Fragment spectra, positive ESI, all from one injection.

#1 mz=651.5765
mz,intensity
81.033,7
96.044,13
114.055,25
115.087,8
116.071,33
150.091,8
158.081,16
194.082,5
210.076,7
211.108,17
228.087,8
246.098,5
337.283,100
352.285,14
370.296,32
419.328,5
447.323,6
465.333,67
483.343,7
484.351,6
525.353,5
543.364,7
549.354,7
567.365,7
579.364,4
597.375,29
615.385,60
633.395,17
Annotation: Low-mass fragments fit 158.081 C7H12NO3+, 150.091 C9H12NO+, 116.071 C5H10NO2+, 115.087 C5H11N2O+, 114.055 C5H8NO2+, 96.044 C5H6NO+, 81.033 C5H5O+. Elutes at 532 s.

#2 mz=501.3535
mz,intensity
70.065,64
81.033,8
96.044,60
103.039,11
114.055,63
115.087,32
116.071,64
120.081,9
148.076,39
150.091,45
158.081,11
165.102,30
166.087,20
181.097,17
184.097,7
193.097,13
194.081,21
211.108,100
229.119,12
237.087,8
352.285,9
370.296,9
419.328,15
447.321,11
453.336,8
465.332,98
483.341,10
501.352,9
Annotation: Best ion formula, uncertain: C26H49N2O7+. This ion alone may not settle the call. Estimated probability 0.85. Elutes at 531 s.
Assigned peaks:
- 70.065 C4H8N+
- 81.033 C5H5O+
- 96.044 C5H6NO+
- 103.039 C4H7O3+
- 114.055 C5H8NO2+
- 115.087 C5H11N2O+
- 116.071 C5H10NO2+
- 120.081 C8H10N+
- 148.076 C9H10NO+
- 150.091 C9H12NO+
- 158.081 C7H12NO3+
- 165.102 C9H13N2O+
- 166.087 C9H12NO2+
- 181.097 C9H13N2O2+
- 184.097 C9H14NO3+
- 193.097 C10H13N2O2+
- 194.081 C10H12NO3+
- 211.108 C10H15N2O3+
- 229.119 C10H17N2O4+
- 237.087 C11H13N2O4+
- 352.285 C21H38NO3+
- 370.296 C21H40NO4+
- 419.328 C25H43N2O3+ (loss of CH6O4)
- 447.321 C26H43N2O4+ (loss of 3 H2O)
- 465.332 C26H45N2O5+ (loss of 2 H2O)
- 483.341 C26H47N2O6+ (loss of H2O)
- 501.352 C26H49N2O7+ precursor

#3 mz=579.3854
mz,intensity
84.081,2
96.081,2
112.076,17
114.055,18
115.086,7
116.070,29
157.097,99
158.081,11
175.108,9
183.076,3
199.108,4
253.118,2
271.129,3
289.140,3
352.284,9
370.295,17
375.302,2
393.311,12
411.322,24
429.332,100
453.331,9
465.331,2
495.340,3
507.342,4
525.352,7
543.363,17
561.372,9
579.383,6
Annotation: Formula candidates: C28H55N2O10+ 0.47. Mass differences fit 2 H2O to 543.363. Low-mass fragments fit 157.097 C7H13N2O2+, 116.070 C5H10NO2+, 115.086 C5H11N2O+, 114.055 C5H8NO2+. Elutes at 526 s.

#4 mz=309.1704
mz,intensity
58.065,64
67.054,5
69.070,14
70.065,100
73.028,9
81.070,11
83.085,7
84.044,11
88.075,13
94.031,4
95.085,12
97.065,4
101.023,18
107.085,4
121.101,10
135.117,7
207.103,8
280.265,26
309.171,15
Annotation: Low-mass fragments fit 135.117 C10H15+, 121.101 C9H13+, 101.023 C4H5O3+, 95.085 C7H11+, 88.075 C4H10NO+, 84.044 C4H6NO+, 83.085 C6H11+, 81.070 C6H9+, 73.028 C3H5O2+, 70.065 C4H8N+, 69.070 C5H9+, 67.054 C5H7+, 58.065 C3H8N+. Elutes at 525 s.

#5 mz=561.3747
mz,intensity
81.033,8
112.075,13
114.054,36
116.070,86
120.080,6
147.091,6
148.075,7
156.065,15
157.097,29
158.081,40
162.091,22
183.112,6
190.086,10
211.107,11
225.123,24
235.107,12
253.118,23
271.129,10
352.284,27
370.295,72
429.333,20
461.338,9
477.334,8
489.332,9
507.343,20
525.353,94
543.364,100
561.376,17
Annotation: Best ion formula, uncertain: C28H53N2O9+. This ion alone may not settle the call. Estimated probability 0.53. Elutes at 531 s.
Assigned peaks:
- 81.033 C5H5O+
- 112.075 C6H10NO+
- 114.054 C5H8NO2+
- 116.070 C5H10NO2+
- 120.080 C8H10N+
- 147.091 C9H11N2+
- 148.075 C9H10NO+
- 156.065 C7H10NO3+
- 157.097 C7H13N2O2+
- 158.081 C7H12NO3+
- 162.091 C10H12NO+
- 183.112 C9H15N2O2+
- 190.086 C11H12NO2+
- 211.107 C10H15N2O3+
- 225.123 C11H17N2O3+
- 235.107 C12H15N2O3+
- 253.118 C12H17N2O4+
- 271.129 C12H19N2O5+
- 352.284 C21H38NO3+
- 370.295 C21H40NO4+
- 429.333 C23H45N2O5+
- 461.338 C27H45N2O4+
- 477.334 C27H45N2O5+ (loss of CH8O4)
- 489.332 C28H45N2O5+ (loss of H8O4)
- 507.343 C28H47N2O6+ (loss of 3 H2O)
- 525.353 C28H49N2O7+ (loss of 2 H2O)
- 543.364 C28H51N2O8+ (loss of H2O)
- 561.376 C28H53N2O9+ precursor

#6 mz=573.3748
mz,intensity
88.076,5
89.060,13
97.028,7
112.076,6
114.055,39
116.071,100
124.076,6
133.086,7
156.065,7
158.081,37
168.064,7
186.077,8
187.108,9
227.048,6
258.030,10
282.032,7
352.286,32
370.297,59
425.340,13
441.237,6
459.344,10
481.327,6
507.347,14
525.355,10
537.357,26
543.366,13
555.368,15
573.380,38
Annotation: Formula candidates: C30H57N2O4S2+ 0.11. Low-mass fragments fit 158.081 C7H12NO3+, 133.086 C6H13O3+, 124.076 C7H10NO+, 116.071 C5H10NO2+, 114.055 C5H8NO2+, 112.076 C6H10NO+, 97.028 C5H5O2+, 89.060 C4H9O2+, 88.076 C4H10NO+. Elutes at 531 s.

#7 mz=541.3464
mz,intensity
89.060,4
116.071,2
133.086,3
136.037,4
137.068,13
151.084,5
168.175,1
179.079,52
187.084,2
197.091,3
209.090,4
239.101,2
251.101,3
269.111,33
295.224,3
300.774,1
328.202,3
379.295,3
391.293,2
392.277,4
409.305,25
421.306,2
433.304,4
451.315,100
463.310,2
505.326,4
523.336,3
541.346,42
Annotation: Best ion formula, uncertain: C26H50N2NaO8+. This ion alone may not settle the call. Estimated probability 0.89. Elutes at 533 s.
Assigned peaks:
- 136.037 C5H7NNaO2+
- 137.068 C5H10N2NaO+
- 151.084 C6H12N2NaO+
- 179.079 C7H12N2NaO2+
- 209.090 C8H14N2NaO3+
- 269.111 C10H18N2NaO5+
- 392.277 C21H39NNaO4+
- 409.305 C21H42N2NaO4+
- 433.304 C23H42N2NaO4+
- 541.346 C26H50N2NaO8+ precursor

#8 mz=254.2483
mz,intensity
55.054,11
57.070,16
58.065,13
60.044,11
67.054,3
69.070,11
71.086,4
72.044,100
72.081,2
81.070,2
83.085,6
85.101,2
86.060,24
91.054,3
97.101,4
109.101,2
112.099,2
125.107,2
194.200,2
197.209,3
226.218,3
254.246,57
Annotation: Likely formula C16H31NO ([M+H]+, ion C16H32NO+). Estimated probability 0.72. Elutes at 524 s.
Assigned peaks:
- 55.054 C4H7+
- 57.070 C4H9+
- 58.065 C3H8N+
- 60.044 C2H6NO+
- 69.070 C5H9+
- 72.044 C3H6NO+
- 83.085 C6H11+
- 86.060 C4H8NO+
- 254.246 C16H32NO+ precursor

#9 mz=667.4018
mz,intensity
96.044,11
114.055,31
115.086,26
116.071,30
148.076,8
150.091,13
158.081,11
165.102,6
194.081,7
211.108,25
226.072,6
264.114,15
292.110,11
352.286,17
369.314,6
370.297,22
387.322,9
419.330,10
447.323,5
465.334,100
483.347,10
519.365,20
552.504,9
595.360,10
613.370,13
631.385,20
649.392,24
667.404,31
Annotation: Formula candidates: C35H61N2O6P2+ 0.09. Mass differences fit H2O to 649.392, 3 H2O to 613.370. Low-mass fragments fit 158.081 C7H12NO3+, 150.091 C9H12NO+, 116.071 C5H10NO2+, 115.086 C5H11N2O+, 114.055 C5H8NO2+. Elutes at 523 s.

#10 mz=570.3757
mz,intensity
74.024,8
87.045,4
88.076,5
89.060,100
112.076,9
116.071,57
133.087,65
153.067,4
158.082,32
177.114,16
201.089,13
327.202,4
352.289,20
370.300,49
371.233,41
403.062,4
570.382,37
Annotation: Best ion formula, uncertain: C29H52N3O8+. This ion alone may not settle the call. Estimated probability 0.55. Elutes at 529 s.
Assigned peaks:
- 74.024 C2H4NO2+
- 88.076 C4H10NO+
- 112.076 C6H10NO+
- 116.071 C5H10NO2+
- 570.382 C29H52N3O8+ precursor

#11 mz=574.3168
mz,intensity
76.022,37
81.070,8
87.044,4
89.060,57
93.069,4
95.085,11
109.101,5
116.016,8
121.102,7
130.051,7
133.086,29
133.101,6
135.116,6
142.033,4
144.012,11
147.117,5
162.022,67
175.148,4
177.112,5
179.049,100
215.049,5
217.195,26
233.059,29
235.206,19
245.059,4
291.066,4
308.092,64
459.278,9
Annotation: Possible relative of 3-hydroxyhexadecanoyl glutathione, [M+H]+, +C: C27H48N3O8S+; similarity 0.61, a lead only. Formula candidates: C27H48N3O8S+ 0.45. Low-mass fragments fit 147.117 C11H15+, 135.116 C10H15+, 133.101 C10H13+, 133.086 C6H13O3+, 130.051 C5H8NO3+, 121.102 C9H13+, 95.085 C7H11+, 89.060 C4H9O2+, 81.070 C6H9+. Elutes at 522 s.

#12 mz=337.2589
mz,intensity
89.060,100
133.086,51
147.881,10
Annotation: Likely formula C17H36O6 ([M+H]+, ion C17H37O6+). Estimated probability 0.72. Elutes at 524 s.
Candidates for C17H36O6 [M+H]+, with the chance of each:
- 15% CCCCOCCOCCOCOCCOCCOCCCC
- 7% CC(C)OCCOCCOCCOCCOCCOC(C)(C)C
- 5% CCCCC(CC)OCCOCCOCCOCCOCCO
- 4% 2-[2-[2-[2-(2-heptoxyethoxy)ethoxy]ethoxy]ethoxy]ethanol, CCCCCCCOCCOCCOCCOCCOCCO
- 69% not listed
Assigned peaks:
- 89.060 C4H9O2+
- 133.086 C6H13O3+

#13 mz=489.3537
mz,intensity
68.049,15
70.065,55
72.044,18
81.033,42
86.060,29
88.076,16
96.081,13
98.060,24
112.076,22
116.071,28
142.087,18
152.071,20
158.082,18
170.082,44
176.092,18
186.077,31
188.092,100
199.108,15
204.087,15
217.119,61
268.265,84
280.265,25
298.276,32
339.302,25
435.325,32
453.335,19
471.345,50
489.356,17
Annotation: Likely formula C25H48N2O7 ([M+H]+, ion C25H49N2O7+). This scan alone may not settle the call. Estimated probability 0.73. Elutes at 528 s.
Assigned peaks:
- 68.049 C4H6N+
- 70.065 C4H8N+
- 72.044 C3H6NO+
- 81.033 C5H5O+
- 86.060 C4H8NO+
- 88.076 C4H10NO+
- 96.081 C6H10N+
- 98.060 C5H8NO+
- 112.076 C6H10NO+
- 116.071 C5H10NO2+
- 142.087 C7H12NO2+
- 152.071 C8H10NO2+
- 158.082 C7H12NO3+
- 170.082 C8H12NO3+
- 176.092 C7H14NO4+
- 186.077 C8H12NO4+
- 188.092 C8H14NO4+
- 199.108 C9H15N2O3+
- 204.087 C8H14NO5+
- 217.119 C9H17N2O4+
- 339.302 C20H39N2O2+
- 471.345 C25H47N2O6+ (loss of H2O)
- 489.356 C25H49N2O7+ precursor

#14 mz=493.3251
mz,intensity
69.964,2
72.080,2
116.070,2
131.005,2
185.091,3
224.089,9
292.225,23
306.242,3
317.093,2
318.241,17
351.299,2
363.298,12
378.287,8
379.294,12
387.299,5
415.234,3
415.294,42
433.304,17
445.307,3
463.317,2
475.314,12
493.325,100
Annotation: Likely formula C25H46N2O6 ([M+Na]+, ion C25H46N2NaO6+). Likely class: Organooxygen compounds. Estimated probability 0.72. Elutes at 528 s.
Assigned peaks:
- 72.080 C4H10N+
- 116.070 C5H10NO2+
- 185.091 C8H13N2O3+
- 224.089 C9H15NNaO4+
- 292.225 C16H31NNaO2+
- 306.242 C19H32NO2+
- 318.241 C18H33NNaO2+
- 363.298 C20H40N2NaO2+
- 378.287 C19H40NO6+
- 387.299 C22H40N2NaO2+
- 433.304 C23H42N2NaO4+ (loss of C2H4O2)
- 475.314 C25H44N2NaO5+ (loss of H2O)
- 493.325 C25H46N2NaO6+ precursor

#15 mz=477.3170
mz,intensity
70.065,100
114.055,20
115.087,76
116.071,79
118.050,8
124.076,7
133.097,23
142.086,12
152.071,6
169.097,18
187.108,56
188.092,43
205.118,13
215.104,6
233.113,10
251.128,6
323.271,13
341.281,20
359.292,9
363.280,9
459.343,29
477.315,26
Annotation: Formula candidates: C23H45N2O8+ 0.14. Low-mass fragments fit 169.097 C8H13N2O2+, 152.071 C8H10NO2+, 133.097 C5H13N2O2+, 124.076 C7H10NO+, 118.050 C4H8NO3+, 116.071 C5H10NO2+, 115.087 C5H11N2O+, 114.055 C5H8NO2+, 70.065 C4H8N+. Elutes at 530 s.

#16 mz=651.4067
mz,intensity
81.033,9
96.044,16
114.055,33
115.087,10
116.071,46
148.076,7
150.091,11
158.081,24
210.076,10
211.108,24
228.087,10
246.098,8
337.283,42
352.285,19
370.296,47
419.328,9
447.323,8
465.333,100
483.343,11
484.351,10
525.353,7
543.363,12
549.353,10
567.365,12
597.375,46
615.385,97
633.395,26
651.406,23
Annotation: Mass differences fit H2O to 633.395, 2 H2O to 615.385, 3 H2O to 597.375. Low-mass fragments fit 158.081 C7H12NO3+, 150.091 C9H12NO+, 116.071 C5H10NO2+, 115.087 C5H11N2O+, 114.055 C5H8NO2+, 96.044 C5H6NO+, 81.033 C5H5O+. Elutes at 532 s.

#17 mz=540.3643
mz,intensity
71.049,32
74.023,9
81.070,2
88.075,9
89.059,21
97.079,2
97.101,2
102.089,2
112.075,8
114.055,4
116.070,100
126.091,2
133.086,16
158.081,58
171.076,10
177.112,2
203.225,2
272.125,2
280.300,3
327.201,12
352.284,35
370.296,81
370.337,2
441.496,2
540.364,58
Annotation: Low-mass fragments fit 171.076 C7H11N2O3+, 116.070 C5H10NO2+, 89.059 C4H9O2+, 88.075 C4H10NO+, 74.023 C2H4NO2+. Elutes at 531 s.

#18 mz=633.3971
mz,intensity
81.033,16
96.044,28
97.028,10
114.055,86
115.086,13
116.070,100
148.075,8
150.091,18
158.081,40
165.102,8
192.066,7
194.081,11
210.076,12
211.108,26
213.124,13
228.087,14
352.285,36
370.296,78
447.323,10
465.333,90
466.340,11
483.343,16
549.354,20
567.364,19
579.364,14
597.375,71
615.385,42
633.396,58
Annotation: Formula candidates: C31H57N2O11+ 0.56. The first would be C31H56N2O11 as [M+H]+. If C31H57N2O11+: peaks explained: 615.385 C31H55N2O10+, 597.375 C31H53N2O9+, 579.364 C31H51N2O8+, 567.364 C30H51N2O8+, 549.354 C30H49N2O7+, 483.343 C26H47N2O6+, 465.333 C26H45N2O5+, 370.296 C21H40NO4+, 352.285 C21H38NO3+, 228.087 C10H14NO5+, 213.124 C10H17N2O3+, 211.108 C10H15N2O3+, 210.076 C10H12NO4+, 194.081 C10H12NO3+, 192.066 C10H10NO3+, 165.102 C9H13N2O+, 158.081 C7H12NO3+, 150.091 C9H12NO+, 148.075 C9H10NO+, 116.070 C5H10NO2+, 115.086 C5H11N2O+, 114.055 C5H8NO2+, 97.028 C5H5O2+, 96.044 C5H6NO+, 81.033 C5H5O+. Mass differences fit H2O to 615.385, 2 H2O to 597.375, 3 H2O to 579.364. Elutes at 523 s.

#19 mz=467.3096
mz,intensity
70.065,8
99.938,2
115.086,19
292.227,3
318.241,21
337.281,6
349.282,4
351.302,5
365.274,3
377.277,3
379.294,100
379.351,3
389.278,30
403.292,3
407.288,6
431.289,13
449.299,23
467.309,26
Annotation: Formula candidates: C21H39N8O4+ 0.20. Mass differences fit H2O to 449.299, 2 H2O to 431.289. Low-mass fragments fit 115.086 C5H11N2O+, 70.065 C4H8N+. Elutes at 527 s.

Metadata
Organism: Burkholderia
Acquired on: Orbitrap ID-X
Extract: butanol
Medium: M20
Method: Orbitrap ID-X LC-MS/MS
Data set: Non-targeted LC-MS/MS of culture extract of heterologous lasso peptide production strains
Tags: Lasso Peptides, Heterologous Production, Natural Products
